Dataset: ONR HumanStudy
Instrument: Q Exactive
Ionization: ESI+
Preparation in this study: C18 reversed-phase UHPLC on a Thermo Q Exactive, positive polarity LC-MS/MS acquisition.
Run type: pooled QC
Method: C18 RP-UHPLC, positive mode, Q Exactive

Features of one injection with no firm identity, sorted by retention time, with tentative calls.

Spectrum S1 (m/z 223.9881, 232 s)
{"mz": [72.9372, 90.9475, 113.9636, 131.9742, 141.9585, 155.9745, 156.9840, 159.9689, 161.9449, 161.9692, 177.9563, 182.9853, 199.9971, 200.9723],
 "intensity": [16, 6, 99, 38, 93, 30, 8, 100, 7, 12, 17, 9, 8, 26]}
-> Reads as inorganic or metal-containing ion. (p = 0.80)

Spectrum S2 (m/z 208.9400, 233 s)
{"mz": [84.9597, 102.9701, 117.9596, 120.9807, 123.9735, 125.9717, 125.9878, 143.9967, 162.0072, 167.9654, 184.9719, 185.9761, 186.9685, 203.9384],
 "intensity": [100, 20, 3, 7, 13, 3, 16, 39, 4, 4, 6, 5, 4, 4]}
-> Reads as inorganic or metal-containing ion. (p = 0.80)

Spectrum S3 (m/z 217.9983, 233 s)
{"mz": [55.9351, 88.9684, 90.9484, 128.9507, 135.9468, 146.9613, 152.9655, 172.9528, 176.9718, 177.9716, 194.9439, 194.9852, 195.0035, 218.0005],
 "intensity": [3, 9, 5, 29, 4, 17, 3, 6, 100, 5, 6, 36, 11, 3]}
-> Reads as inorganic or metal-containing ion. (p = 0.80)

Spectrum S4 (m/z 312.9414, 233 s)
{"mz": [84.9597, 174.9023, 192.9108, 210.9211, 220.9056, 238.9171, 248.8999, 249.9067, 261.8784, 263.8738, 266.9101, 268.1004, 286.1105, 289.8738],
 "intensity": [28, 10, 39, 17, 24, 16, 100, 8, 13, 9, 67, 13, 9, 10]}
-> Reads as inorganic or metal-containing ion. (p = 0.80)

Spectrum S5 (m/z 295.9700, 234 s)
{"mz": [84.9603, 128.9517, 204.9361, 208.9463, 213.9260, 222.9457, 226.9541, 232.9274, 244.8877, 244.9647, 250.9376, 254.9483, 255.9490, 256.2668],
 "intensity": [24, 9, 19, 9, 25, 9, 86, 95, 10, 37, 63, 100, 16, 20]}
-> Reads as inorganic or metal-containing ion. (p = 0.80)

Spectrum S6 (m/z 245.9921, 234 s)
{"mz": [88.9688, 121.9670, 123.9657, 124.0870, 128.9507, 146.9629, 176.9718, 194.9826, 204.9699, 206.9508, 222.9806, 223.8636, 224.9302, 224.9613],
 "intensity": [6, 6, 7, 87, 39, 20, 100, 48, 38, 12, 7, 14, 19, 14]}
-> Reads as inorganic or metal-containing ion. (p = 0.80)

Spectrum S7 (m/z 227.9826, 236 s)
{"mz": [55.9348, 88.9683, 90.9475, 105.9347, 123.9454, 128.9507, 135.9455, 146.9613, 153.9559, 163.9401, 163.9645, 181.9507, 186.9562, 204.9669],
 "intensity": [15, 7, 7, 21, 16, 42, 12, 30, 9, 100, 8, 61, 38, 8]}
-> Reads as inorganic or metal-containing ion. (p = 0.80)

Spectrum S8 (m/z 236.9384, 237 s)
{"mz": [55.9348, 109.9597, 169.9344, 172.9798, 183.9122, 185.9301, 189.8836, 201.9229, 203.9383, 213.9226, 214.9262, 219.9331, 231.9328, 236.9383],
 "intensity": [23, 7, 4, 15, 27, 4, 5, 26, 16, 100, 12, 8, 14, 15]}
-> Reads as inorganic or metal-containing ion. (p = 0.80)

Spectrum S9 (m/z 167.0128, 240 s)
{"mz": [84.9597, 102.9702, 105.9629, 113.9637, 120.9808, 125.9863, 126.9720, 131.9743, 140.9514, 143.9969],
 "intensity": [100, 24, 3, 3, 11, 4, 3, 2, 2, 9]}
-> Reads as inorganic or metal-containing ion. (p = 0.80)

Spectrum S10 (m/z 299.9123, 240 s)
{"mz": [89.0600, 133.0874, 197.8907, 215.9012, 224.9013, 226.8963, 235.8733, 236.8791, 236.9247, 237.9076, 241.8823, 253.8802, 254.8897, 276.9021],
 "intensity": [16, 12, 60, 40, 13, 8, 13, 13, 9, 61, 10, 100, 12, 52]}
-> Reads as inorganic or metal-containing ion. (p = 0.80)

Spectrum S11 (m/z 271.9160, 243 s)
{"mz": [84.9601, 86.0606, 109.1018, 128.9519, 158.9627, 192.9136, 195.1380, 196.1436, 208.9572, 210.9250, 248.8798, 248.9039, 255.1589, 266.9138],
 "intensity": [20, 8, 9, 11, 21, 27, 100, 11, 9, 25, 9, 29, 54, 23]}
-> Reads as inorganic or metal-containing ion. This scan alone may not settle the call. (p = 0.70)

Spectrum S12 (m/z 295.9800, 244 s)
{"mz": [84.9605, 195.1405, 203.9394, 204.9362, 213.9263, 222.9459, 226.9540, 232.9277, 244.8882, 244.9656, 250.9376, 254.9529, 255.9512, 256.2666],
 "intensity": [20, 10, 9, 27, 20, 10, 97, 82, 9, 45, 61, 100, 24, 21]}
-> Reads as inorganic or metal-containing ion. (p = 0.80)

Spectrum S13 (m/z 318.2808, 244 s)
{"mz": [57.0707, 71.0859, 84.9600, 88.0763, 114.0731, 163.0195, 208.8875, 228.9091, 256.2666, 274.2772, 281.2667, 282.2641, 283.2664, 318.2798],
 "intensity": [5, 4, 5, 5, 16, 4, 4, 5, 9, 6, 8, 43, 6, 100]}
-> No confident formula. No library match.

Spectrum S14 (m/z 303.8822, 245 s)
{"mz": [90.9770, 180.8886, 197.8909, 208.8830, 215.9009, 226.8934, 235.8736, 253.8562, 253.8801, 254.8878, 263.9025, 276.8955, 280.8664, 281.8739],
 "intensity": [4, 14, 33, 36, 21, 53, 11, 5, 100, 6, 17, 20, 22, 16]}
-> Reads as inorganic or metal-containing ion. (p = 0.80)

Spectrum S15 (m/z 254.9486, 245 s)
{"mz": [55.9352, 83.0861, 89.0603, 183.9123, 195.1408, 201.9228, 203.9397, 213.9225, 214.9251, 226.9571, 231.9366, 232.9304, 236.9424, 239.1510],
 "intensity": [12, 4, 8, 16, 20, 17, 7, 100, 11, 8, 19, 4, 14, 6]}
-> Reads as inorganic or metal-containing ion. (p = 0.80)

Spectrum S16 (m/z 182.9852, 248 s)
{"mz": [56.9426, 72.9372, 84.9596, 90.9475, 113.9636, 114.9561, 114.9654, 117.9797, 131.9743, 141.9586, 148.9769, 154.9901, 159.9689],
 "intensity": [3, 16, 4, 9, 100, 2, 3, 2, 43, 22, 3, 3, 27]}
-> Reads as inorganic or metal-containing ion. (p = 0.80)

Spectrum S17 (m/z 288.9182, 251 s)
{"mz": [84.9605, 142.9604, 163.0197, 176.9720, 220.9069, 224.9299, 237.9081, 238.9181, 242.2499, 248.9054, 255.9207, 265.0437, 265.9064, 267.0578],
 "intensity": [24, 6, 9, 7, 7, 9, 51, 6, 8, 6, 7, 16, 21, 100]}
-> Reads as inorganic or metal-containing ion. (p = 0.80)

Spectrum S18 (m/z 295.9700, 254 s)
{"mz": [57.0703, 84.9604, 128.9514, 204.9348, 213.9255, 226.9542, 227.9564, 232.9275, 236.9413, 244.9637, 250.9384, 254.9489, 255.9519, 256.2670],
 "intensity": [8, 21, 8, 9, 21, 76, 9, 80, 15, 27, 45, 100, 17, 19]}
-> Reads as inorganic or metal-containing ion. (p = 0.80)

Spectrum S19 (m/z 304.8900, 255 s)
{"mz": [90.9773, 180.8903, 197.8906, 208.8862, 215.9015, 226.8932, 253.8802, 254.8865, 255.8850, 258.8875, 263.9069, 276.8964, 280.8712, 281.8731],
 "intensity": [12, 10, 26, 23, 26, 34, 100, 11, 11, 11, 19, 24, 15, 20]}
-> Reads as inorganic or metal-containing ion. (p = 0.80)

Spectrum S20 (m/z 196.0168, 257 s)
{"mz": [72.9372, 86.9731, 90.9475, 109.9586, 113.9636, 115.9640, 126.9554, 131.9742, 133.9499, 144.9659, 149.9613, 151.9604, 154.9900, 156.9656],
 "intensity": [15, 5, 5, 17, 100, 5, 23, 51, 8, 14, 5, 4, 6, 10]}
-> Reads as inorganic or metal-containing ion. (p = 0.80)

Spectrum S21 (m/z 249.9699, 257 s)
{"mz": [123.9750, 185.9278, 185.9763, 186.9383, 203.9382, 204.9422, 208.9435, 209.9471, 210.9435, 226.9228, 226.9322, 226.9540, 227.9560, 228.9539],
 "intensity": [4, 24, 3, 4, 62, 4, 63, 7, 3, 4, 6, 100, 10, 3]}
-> Reads as inorganic or metal-containing ion. (p = 0.80)

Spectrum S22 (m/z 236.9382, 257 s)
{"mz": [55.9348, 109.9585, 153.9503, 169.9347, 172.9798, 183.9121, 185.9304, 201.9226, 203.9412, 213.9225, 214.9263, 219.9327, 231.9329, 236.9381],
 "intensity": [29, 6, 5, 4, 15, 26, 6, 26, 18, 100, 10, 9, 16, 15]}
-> Reads as inorganic or metal-containing ion. (p = 0.80)

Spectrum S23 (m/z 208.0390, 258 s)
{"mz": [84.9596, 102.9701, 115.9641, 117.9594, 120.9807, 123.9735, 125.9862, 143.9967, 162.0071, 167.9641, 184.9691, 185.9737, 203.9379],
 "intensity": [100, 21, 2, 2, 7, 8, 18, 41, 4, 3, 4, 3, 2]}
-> Reads as calcium adduct ion (CaC7H10N3O2+). (p = 0.80)

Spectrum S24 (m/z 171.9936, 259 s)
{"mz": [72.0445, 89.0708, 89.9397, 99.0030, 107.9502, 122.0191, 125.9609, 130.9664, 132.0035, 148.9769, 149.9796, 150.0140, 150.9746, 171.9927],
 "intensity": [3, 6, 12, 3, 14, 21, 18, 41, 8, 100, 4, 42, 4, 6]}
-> Reads as inorganic or metal-containing ion. (p = 0.80)

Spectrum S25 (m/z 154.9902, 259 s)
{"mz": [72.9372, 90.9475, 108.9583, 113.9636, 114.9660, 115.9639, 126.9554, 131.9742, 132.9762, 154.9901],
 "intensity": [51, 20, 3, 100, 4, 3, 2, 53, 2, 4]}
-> Reads as inorganic or metal-containing ion. (p = 0.80)

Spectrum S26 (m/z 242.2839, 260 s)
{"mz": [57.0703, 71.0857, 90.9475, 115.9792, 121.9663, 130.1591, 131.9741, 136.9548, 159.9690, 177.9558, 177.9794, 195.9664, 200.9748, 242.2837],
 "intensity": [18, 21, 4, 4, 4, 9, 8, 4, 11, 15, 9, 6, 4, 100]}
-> Composition C16H36N+; not identified further. This scan alone may not settle the call.

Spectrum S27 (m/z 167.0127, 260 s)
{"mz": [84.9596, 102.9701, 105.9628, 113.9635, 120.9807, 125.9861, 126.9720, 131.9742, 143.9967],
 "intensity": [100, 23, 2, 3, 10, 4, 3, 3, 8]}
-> Reads as inorganic or metal-containing ion. (p = 0.80)

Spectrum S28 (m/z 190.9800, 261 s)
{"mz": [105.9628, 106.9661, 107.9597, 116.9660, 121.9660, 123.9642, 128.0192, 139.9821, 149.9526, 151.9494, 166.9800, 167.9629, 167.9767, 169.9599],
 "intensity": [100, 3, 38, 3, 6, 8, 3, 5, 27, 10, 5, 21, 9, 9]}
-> Reads as inorganic or metal-containing ion. (p = 0.80)

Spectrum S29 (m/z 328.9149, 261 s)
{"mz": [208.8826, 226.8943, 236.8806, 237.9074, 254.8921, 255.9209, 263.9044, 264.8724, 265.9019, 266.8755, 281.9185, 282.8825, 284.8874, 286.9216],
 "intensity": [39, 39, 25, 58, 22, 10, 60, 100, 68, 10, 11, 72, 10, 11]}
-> Reads as inorganic or metal-containing ion. (p = 0.80)
